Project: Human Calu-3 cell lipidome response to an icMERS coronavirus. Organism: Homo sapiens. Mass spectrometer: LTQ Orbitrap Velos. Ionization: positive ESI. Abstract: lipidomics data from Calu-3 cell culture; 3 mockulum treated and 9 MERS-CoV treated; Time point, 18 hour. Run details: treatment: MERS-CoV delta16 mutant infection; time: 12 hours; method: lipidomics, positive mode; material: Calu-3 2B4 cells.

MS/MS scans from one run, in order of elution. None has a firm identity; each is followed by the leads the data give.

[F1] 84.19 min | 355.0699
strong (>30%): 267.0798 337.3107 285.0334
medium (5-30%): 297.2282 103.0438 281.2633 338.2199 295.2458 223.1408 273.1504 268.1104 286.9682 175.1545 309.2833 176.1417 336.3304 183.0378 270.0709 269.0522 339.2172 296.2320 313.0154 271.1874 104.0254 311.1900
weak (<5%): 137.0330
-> Likely siloxane background ion. A better scan would help confirm this. Confidence 0.93.

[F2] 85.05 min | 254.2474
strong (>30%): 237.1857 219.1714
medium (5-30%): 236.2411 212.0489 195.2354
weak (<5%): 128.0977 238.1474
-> Composition C16H32NO+; not identified further. A better scan would help confirm this. Some main peaks are unassigned, so the spectrum may be mixed.

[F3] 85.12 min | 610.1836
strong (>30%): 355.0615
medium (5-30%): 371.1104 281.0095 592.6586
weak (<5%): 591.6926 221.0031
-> Likely siloxane background ion. A better scan would help confirm this. Confidence 0.93.

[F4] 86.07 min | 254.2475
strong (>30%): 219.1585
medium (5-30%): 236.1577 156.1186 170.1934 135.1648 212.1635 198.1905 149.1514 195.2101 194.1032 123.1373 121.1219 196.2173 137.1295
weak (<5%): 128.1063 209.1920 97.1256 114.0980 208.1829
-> Composition C16H32NO+; not identified further. A better scan would help confirm this. Some main peaks are unassigned, so the spectrum may be mixed.

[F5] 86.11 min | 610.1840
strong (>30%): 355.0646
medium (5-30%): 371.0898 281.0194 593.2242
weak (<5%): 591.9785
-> Likely siloxane background ion. A better scan would help confirm this. Confidence 0.93.

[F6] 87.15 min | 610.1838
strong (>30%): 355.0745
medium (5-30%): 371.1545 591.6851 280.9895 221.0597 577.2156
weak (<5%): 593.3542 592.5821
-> Likely siloxane background ion. A better scan would help confirm this. Confidence 0.93.

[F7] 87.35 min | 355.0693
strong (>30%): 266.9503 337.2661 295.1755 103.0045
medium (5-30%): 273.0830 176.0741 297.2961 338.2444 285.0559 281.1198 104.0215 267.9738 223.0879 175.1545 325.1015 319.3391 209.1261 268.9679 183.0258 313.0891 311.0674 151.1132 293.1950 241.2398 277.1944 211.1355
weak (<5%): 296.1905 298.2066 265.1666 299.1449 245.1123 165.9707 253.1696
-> Likely siloxane background ion. A better scan would help confirm this. Confidence 0.93.

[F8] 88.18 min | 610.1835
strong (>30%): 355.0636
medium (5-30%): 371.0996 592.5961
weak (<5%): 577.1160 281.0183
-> Likely siloxane background ion. A better scan would help confirm this. Confidence 0.93.

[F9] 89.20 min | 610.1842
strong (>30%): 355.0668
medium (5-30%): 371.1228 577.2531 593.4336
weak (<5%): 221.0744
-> Likely siloxane background ion. A better scan would help confirm this. Confidence 0.93.

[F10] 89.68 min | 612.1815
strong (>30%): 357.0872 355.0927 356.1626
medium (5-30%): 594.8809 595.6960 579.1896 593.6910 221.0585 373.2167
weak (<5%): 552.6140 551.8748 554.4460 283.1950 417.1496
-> Formula candidates: C29H30N3O12+ (score 0.11, explains 47%).

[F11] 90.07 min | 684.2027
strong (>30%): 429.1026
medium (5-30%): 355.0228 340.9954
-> Likely siloxane background ion. A better scan would help confirm this. Confidence 0.93.
